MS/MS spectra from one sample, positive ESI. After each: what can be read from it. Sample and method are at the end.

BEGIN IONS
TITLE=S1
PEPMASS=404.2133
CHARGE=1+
60.0446 15 C2H6NO+
70.0651 39 C4H8N+
72.0807 37 C4H10N+
74.0599 10 C3H8NO+
84.0443 25 C4H6NO+
84.0806 68 C5H10N+
86.0962 100 C5H12N+
87.0552 13 C3H7N2O+
101.0708 11 C4H9N2O+
110.0711 16 C5H8N3+
120.0805 10 C8H10N+
129.1019 27 C6H13N2O+
130.0496 10 C5H8NO3+
130.0861 8 C6H12NO2+
131.0814 9 C5H11N2O2+
133.0605 9 C4H9N2O3+
147.1126 9 C6H15N2O2+
159.0759 8 C6H11N2O3+
173.1284 10 C8H17N2O2+
246.1440 9 C10H20N3O4+
386.2022 10 C16H28N5O6+
404.2189 30
END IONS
Tentative composition C16H30N5O7+. (p = 0.69). RT 0.5 min.

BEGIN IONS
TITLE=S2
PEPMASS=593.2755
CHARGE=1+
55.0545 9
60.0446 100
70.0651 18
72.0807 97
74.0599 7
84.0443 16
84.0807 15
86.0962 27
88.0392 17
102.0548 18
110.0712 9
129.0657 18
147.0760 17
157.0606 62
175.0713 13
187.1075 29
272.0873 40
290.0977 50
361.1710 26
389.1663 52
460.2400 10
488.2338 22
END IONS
By mass alone: 157.0606 C6H9N2O3+, 147.0760 C5H11N2O3+, 129.0657 C5H9N2O2+, 110.0712 C5H8N3+, 102.0548 C4H8NO2+, 88.0392 C3H6NO2+, 86.0962 C5H12N+, 84.0807 C5H10N+, 84.0443 C4H6NO+, 74.0599 C3H8NO+, 72.0807 C4H10N+, 70.0651 C4H8N+, 60.0446 C2H6NO+, 55.0545 C4H7+. Possible markers: 86.0962 (leucine or isoleucine immonium), 84.0807 (lysine or pipecolate immonium), 84.0443 (glutamate or glutamine fragment). Formula: undetermined. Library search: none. RT 0.8 min.

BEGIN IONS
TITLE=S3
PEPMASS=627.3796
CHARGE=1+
55.0545 6 C4H7+
70.0287 4
70.0651 100 C4H8N+
72.0807 57 C4H10N+
84.0444 4
84.0807 39 C5H10N+
86.0963 58 C5H12N+
87.0553 7 C3H7N2O+
101.1074 4
110.0712 7 C5H8N3+
127.0501 9 C5H7N2O2+
129.1020 22 C6H13N2O+
130.0861 18 C6H12NO2+
147.1125 18 C6H15N2O2+
185.1647 27 C10H21N2O+
213.1595 12 C11H21N2O2+
226.1545 10 C11H20N3O2+
244.1652 40 C11H22N3O3+
384.2221 5
398.2022 4 C17H28N5O6+
415.2297 5 C17H31N6O6+
627.3814 56 C28H51N8O8+ (precursor)
END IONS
Ion C28H51N8O8+, likely [M+H]+ of C28H50N8O8; structure open. (p = 0.80). RT 0.8 min.

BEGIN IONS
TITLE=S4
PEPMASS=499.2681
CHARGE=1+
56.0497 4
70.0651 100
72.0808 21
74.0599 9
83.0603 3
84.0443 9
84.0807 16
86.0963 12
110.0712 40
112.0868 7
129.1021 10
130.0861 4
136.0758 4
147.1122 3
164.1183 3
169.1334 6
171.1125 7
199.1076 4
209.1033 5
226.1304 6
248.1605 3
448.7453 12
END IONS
By mass alone: 171.1125 C8H15N2O2+, 169.1334 C9H17N2O+, 129.1021 C6H13N2O+, 112.0868 C5H10N3+, 110.0712 C5H8N3+, 86.0963 C5H12N+, 84.0807 C5H10N+, 84.0443 C4H6NO+, 74.0599 C3H8NO+, 72.0808 C4H10N+, 70.0651 C4H8N+. Possible markers: 110.0712 (histidine immonium), 84.0807 (lysine or pipecolate immonium), 70.0651 (proline immonium). Formula: undetermined. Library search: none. RT 1.0 min.

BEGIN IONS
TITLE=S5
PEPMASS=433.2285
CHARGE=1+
55.0545 9 C4H7+
56.0497 8 C3H6N+
70.0651 16 C4H8N+
72.0807 100 C4H10N+
74.0600 25 C3H8NO+
84.0443 19 C4H6NO+
86.0963 48 C5H12N+
102.0549 12 C4H8NO2+
110.0712 9 C5H8N3+
118.0860 9 C5H12NO2+
128.1068 12 C7H14NO+
173.0919 8 C7H13N2O3+
173.1282 17 C8H17N2O2+
187.1074 9 C8H15N2O3+
191.1023 7 C7H15N2O4+
201.1232 22 C9H17N2O3+
215.1387 8 C10H19N2O3+
217.0815 7 C8H13N2O5+
233.1129 27 C9H17N2O5+
298.1391 7 C13H20N3O5+
316.1496 8 C13H22N3O6+
334.1607 7 C13H24N3O7+
END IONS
Ion C18H33N4O8+, likely [M+H]+ of C18H32N4O8; structure open. Class: Polypeptides. (p = 0.87). RT 1.0 min.

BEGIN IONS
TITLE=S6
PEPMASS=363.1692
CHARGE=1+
55.0545 8 C4H7+
56.0497 11 C3H6N+
70.0651 19 C4H8N+
72.0807 100 C4H10N+
74.0600 6 C3H8NO+
84.0443 12 C4H6NO+
84.0807 17 C5H10N+
86.0963 35 C5H12N+
87.0551 8 C3H7N2O+
88.0392 6 C3H6NO2+
104.0527 11 C4H10NS+
110.0711 10 C5H8N3+
113.0708 7 C5H9N2O+
120.0806 6 C8H10N+
127.0864 16 C6H11N2O+
129.1020 10 C6H13N2O+
133.0316 6 C5H9O2S+
141.1020 19 C7H13N2O+
150.0580 7 C5H12NO2S+
169.0967 9 C8H13N2O2+
186.1235 55 C8H16N3O2+
214.1183 25 C9H16N3O3+
END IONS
Tentatively Asn-Val-Met, CSCCC(NC(=O)C(NC(=O)C(N)CC(N)=O)C(C)C)C(=O)O or a related isomer (C14H26N4O5S, [M+H]+). Class: Polypeptides. (p = 0.63). RT 1.1 min.
Chance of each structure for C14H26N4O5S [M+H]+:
- Asn-Val-Met, CSCCC(NC(=O)C(NC(=O)C(N)CC(N)=O)C(C)C)C(=O)O 0.63
- not listed 0.37

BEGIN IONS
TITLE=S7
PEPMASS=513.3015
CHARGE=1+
56.0496 3
70.0651 54 C4H8N+
72.0807 7 C4H10N+
74.0598 2
84.0441 4 C4H6NO+
84.0806 57 C5H10N+
86.0962 9 C5H12N+
110.0711 6 C5H8N3+
112.0868 2
114.0548 2
120.0808 3
129.1020 100 C6H13N2O+
136.0755 2
139.0863 2
141.1021 3
153.0658 3
169.0972 5 C8H13N2O2+
186.1234 42 C8H16N3O2+
215.1385 11 C10H19N2O3+
281.1596 5
299.1713 12 C13H23N4O4+
513.3066 22 C23H41N6O7+ (precursor)
END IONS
Tentative composition C23H41N6O7+. Another ion of the same compound would help confirm this. (p = 0.79). RT 1.4 min.

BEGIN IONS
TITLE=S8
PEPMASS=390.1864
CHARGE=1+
56.0497 8 C3H6N+
70.0651 14 C4H8N+
72.0807 14 C4H10N+
84.0442 100 C4H6NO+
84.0806 5 C5H10N+
86.0962 76 C5H12N+
102.0548 42 C4H8NO2+
110.0710 6 C5H8N3+
129.0656 9 C5H9N2O2+
130.0497 4 C5H8NO3+
132.1017 76 C6H14NO2+
167.0811 11 C8H11N2O2+
168.0651 5 C8H10NO3+
195.0761 12 C9H11N2O3+
197.1282 7 C10H17N2O2+
213.0867 11 C9H13N2O4+
231.0971 14 C9H15N2O5+
241.0814 24 C10H13N2O5+
243.1334 8 C11H19N2O4+
259.0916 13 C10H15N2O6+
354.1648 4
372.1740 4
END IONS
Tentatively Glu-Glu-Leu, CC(C)CC(NC(=O)C(CCC(=O)O)NC(=O)C(N)CCC(=O)O)C(=O)O or a related isomer (C16H27N3O8, [M+H]+). Class: Polypeptides. (p = 0.52). RT 1.4 min.
Chance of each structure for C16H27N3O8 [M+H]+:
- Glu-Glu-Leu, CC(C)CC(NC(=O)C(CCC(=O)O)NC(=O)C(N)CCC(=O)O)C(=O)O 0.30
- Glu-Glu-Ile, CCC(C)C(NC(=O)C(CCC(=O)O)NC(=O)C(N)CCC(=O)O)C(=O)O 0.05
- not listed 0.65

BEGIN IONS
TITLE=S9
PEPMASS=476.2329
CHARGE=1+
56.0497 16 C3H6N+
60.0445 39 C2H6NO+
70.0651 67 C4H8N+
72.0807 99 C4H10N+
74.0599 35 C3H8NO+
84.0442 52 C4H6NO+
84.0807 34 C5H10N+
86.0963 100 C5H12N+
101.0707 13 C4H9N2O+
102.0547 19 C4H8NO2+
110.0710 14 C5H8N3+
117.0658 11 C4H9N2O2+
129.1021 17 C6H13N2O+
145.0607 19 C5H9N2O3+
173.1279 22 C8H17N2O2+
187.1073 15 C8H15N2O3+
201.1228 16 C9H17N2O3+
216.0979 12 C8H14N3O4+
260.0874 37 C9H14N3O6+
331.1609 20 C13H23N4O6+
345.1396 12 C13H21N4O7+
359.1553 14 C14H23N4O7+
END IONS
Ion C19H34N5O9+, likely [M+H]+ of C19H33N5O9; structure open. A better scan would help confirm this. (p = 0.81). RT 1.4 min.

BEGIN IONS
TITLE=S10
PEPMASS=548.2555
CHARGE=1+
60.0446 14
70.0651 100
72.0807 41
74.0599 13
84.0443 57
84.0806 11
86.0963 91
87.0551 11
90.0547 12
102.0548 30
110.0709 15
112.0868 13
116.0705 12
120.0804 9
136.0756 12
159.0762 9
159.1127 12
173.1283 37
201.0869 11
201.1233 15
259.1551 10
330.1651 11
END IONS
By mass alone: 173.1283 C8H17N2O2+, 159.1127 C7H15N2O2+, 159.0762 C6H11N2O3+, 136.0756 C8H10NO+, 120.0804 C8H10N+, 116.0705 C5H10NO2+, 112.0868 C5H10N3+, 110.0709 C5H8N3+, 102.0548 C4H8NO2+, 90.0547 C3H8NO2+, 87.0551 C3H7N2O+, 86.0963 C5H12N+, 84.0806 C5H10N+, 84.0443 C4H6NO+, 74.0599 C3H8NO+, 72.0807 C4H10N+, 70.0651 C4H8N+, 60.0446 C2H6NO+. Possible markers: 110.0709 (histidine immonium), 86.0963 (leucine or isoleucine immonium), 84.0443 (glutamate or glutamine fragment). Ranked ion formulas (unconfirmed): C22H38N5O11+, score 0.29. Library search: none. RT 1.6 min.

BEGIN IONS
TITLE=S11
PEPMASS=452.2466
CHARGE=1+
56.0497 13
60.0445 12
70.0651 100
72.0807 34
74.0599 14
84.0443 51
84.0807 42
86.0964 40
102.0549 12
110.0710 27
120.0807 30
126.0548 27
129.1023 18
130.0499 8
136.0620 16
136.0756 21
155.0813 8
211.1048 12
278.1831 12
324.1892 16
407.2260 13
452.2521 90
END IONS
Neutral losses: CH3NO to 407.2260. By mass alone: 155.0813 C7H11N2O2+, 136.0756 C8H10NO+, 130.0499 C5H8NO3+, 129.1023 C6H13N2O+, 126.0548 C6H8NO2+, 120.0807 C8H10N+, 110.0710 C5H8N3+, 102.0549 C4H8NO2+, 86.0964 C5H12N+, 84.0807 C5H10N+, 84.0443 C4H6NO+, 74.0599 C3H8NO+, 72.0807 C4H10N+, 70.0651 C4H8N+, 60.0445 C2H6NO+, 56.0497 C3H6N+. Possible markers: 136.0756 (tyrosine immonium), 120.0807 (phenylalanine immonium), 110.0710 (histidine immonium). Formula: undetermined. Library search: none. RT 1.6 min.

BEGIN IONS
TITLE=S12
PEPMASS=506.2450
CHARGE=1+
56.0497 16 C3H6N+
60.0445 19 C2H6NO+
70.0651 100 C4H8N+
72.0808 49 C4H10N+
74.0599 41 C3H8NO+
84.0443 44 C4H6NO+
84.0807 39 C5H10N+
86.0963 80 C5H12N+
87.0552 11 C3H7N2O+
88.0393 12 C3H6NO2+
102.0549 17 C4H8NO2+
110.0711 15 C5H8N3+
116.0705 14 C5H10NO2+
120.0807 13 C8H10N+
129.1019 21 C6H13N2O+
131.0815 13 C5H11N2O2+
136.0757 11 C8H10NO+
159.0765 12 C6H11N2O3+
171.0759 14 C7H11N2O3+
217.0809 17 C8H13N2O5+
242.1139 11 C10H16N3O4+
264.1007 11 C17H14NO2+
END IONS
Tentative composition C20H36N5O10+. (p = 0.65). RT 1.8 min.

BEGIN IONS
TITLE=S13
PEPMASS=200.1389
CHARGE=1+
55.0545 12 C4H7+
55.9347 22
69.0699 29 C5H9+
70.0651 62 C4H8N+
72.0807 19 C4H10N+
84.0443 24 C4H6NO+
84.0807 39 C5H10N+
86.0963 100 C5H12N+
87.0995 20
99.0552 23 C4H7N2O+
126.0911 14 C7H12NO+
128.9506 42
130.0861 18 C6H12NO2+
135.9452 14
154.1587 33
155.0815 20 C7H11N2O2+
155.1174 18 C8H15N2O+
158.9612 16
176.9816 22
182.1169 22
183.0766 25
183.1124 50 C9H15N2O2+
END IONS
Tentative composition C9H18N3O2+. (p = 0.88). RT 1.8 min.

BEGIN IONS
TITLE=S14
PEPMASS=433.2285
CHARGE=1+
55.0545 8 C4H7+
56.0497 11 C3H6N+
60.0445 8 C2H6NO+
70.0651 51 C4H8N+
72.0807 100 C4H10N+
74.0599 15 C3H8NO+
84.0443 24 C4H6NO+
84.0807 19 C5H10N+
86.0963 85 C5H12N+
88.0392 9 C3H6NO2+
102.0548 9 C4H8NO2+
104.0529 7
110.0712 9 C5H8N3+
116.0704 9 C5H10NO2+
129.1020 10 C6H13N2O+
159.1128 9 C7H15N2O2+
173.1284 13 C8H17N2O2+
187.1079 7 C8H15N2O3+
201.1229 12 C9H17N2O3+
229.1172 7 C10H17N2O4+
247.1307 7
298.1389 10 C13H20N3O5+
END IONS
Ion C18H33N4O8+, likely [M+H]+ of C18H32N4O8; structure open. Class: Polypeptides. (p = 0.87). RT 1.8 min.

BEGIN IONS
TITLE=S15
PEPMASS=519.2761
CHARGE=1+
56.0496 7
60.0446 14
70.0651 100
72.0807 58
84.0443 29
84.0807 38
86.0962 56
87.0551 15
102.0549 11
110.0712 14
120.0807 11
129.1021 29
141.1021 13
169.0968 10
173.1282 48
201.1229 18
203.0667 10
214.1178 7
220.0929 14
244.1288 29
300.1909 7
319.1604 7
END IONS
By mass alone: 173.1282 C8H17N2O2+, 169.0968 C8H13N2O2+, 141.1021 C7H13N2O+, 129.1021 C6H13N2O+, 120.0807 C8H10N+, 110.0712 C5H8N3+, 102.0549 C4H8NO2+, 87.0551 C3H7N2O+, 86.0962 C5H12N+, 84.0807 C5H10N+, 84.0443 C4H6NO+, 72.0807 C4H10N+, 70.0651 C4H8N+, 60.0446 C2H6NO+, 56.0496 C3H6N+. Possible markers: 86.0962 (leucine or isoleucine immonium), 84.0807 (lysine or pipecolate immonium), 84.0443 (glutamate or glutamine fragment). Ranked ion formulas (unconfirmed): C21H39N6O9+, score 0.12. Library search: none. RT 1.8 min.

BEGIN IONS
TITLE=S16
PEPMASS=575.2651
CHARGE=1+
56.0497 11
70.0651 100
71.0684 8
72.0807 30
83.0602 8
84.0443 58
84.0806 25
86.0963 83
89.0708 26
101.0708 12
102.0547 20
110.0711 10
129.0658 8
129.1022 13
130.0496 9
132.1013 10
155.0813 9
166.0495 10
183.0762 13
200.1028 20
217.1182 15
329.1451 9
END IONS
By mass alone: 155.0813 C7H11N2O2+, 130.0496 C5H8NO3+, 129.1022 C6H13N2O+, 129.0658 C5H9N2O2+, 110.0711 C5H8N3+, 102.0547 C4H8NO2+, 101.0708 C4H9N2O+, 89.0708 C3H9N2O+, 86.0963 C5H12N+, 84.0806 C5H10N+, 84.0443 C4H6NO+, 83.0602 C4H7N2+, 72.0807 C4H10N+, 70.0651 C4H8N+, 56.0497 C3H6N+. Possible markers: 86.0963 (leucine or isoleucine immonium), 84.0806 (lysine or pipecolate immonium), 84.0443 (glutamate or glutamine fragment). Formula: undetermined. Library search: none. RT 1.9 min.

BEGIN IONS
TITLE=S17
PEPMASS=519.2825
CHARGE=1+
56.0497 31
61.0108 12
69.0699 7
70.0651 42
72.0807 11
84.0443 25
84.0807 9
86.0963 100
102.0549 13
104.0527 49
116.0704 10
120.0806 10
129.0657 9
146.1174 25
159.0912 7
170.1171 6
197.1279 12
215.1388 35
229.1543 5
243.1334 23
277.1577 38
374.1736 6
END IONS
By mass alone: 170.1171 C9H16NO2+, 159.0912 C10H11N2+, 146.1174 C7H16NO2+, 129.0657 C5H9N2O2+, 120.0806 C8H10N+, 116.0704 C5H10NO2+, 102.0549 C4H8NO2+, 86.0963 C5H12N+, 84.0807 C5H10N+, 84.0443 C4H6NO+, 72.0807 C4H10N+, 70.0651 C4H8N+, 69.0699 C5H9+, 56.0497 C3H6N+. Possible markers: 86.0963 (leucine or isoleucine immonium), 84.0443 (glutamate or glutamine fragment), 70.0651 (proline immonium). Formula: undetermined. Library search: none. RT 2.5 min.

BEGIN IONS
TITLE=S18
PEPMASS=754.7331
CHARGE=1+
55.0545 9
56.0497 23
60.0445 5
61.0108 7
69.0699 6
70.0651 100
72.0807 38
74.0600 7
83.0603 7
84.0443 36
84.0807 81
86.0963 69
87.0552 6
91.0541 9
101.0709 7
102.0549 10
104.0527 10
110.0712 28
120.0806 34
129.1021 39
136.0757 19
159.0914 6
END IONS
By mass alone: 159.0914 C10H11N2+, 136.0757 C8H10NO+, 129.1021 C6H13N2O+, 120.0806 C8H10N+, 110.0712 C5H8N3+, 102.0549 C4H8NO2+, 101.0709 C4H9N2O+, 91.0541 C7H7+, 87.0552 C3H7N2O+, 86.0963 C5H12N+, 84.0807 C5H10N+, 84.0443 C4H6NO+, 83.0603 C4H7N2+, 74.0600 C3H8NO+, 72.0807 C4H10N+, 70.0651 C4H8N+, 69.0699 C5H9+, 60.0445 C2H6NO+, 56.0497 C3H6N+, 55.0545 C4H7+. Possible markers: 136.0757 (tyrosine immonium), 120.0806 (phenylalanine immonium), 110.0712 (histidine immonium). Formula: undetermined. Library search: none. RT 2.6 min.

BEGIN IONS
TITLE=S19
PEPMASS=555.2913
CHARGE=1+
55.0545 5 C4H7+
57.0337 8 C3H5O+
57.0701 30 C4H9+
67.0543 11 C5H7+
69.0698 7 C5H9+
71.0855 19 C5H11+
81.0334 8 C5H5O+
81.0698 14 C6H9+
83.0854 8 C6H11+
84.0807 8
85.1010 9 C6H13+
95.0854 20 C7H11+
98.9840 82 H4O4P+
109.0282 5 C6H5O2+
109.1010 9 C8H13+
129.1020 7
155.0101 100 C3H8O5P+
239.2367 7 C16H31O+
313.2731 72 C19H37O3+
317.0626 9 C9H18O10P+
393.2394 8 C19H38O6P+
401.2894 7 C22H41O6+
END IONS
Probably LPI 16:0, C25H49O12P, as [M+H-H2O]+. (p = 0.90). RT 2.8 min.

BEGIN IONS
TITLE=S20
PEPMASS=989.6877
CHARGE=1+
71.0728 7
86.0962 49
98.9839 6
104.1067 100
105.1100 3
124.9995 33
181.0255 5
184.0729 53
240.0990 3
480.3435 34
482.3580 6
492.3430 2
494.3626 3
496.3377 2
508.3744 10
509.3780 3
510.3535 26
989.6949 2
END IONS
By mass alone: 104.1067 C5H14NO+, 86.0962 C5H12N+. Possible markers: 104.1067 (choline). Formula: undetermined. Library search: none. RT 3.0 min.

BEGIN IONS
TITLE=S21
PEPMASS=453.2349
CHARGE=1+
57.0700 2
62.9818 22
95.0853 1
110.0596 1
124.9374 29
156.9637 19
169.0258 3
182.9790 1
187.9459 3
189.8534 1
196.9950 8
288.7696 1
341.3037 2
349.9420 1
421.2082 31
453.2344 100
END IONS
Neutral losses: CH4O to 421.2082. By mass alone: 57.0700 C4H9+. Formula: undetermined. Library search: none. RT 5.5 min.

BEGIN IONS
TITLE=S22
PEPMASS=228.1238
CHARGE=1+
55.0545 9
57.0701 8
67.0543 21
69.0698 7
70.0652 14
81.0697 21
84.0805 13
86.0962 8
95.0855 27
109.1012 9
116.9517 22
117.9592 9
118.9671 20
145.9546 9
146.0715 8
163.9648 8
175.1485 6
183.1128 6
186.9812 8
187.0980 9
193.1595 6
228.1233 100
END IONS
By mass alone: 109.1012 C8H13+, 95.0855 C7H11+, 86.0962 C5H12N+, 84.0805 C5H10N+, 81.0697 C6H9+, 70.0652 C4H8N+, 69.0698 C5H9+, 67.0543 C5H7+, 57.0701 C4H9+, 55.0545 C4H7+. Possible markers: 86.0962 (leucine or isoleucine immonium), 84.0805 (lysine or pipecolate immonium), 70.0652 (proline immonium). Formula: undetermined. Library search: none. RT 5.5 min.

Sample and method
Source: Mus musculus
Mass spectrometer: Q Exactive
Study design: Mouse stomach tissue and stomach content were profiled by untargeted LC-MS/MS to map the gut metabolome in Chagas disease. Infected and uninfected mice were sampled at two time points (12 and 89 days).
Preparation in this study: Aqueous-organic mixed extraction of stomach tissue; reverse phase C8 LC, Q Exactive Plus, positive ESI, data-dependent MS2.
Method: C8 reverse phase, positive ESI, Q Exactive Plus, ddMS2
Time: 89 days
Health: uninfected
Stomach position: left
Material: stomach tissue
Title: Mice GIMap Stomach Positive
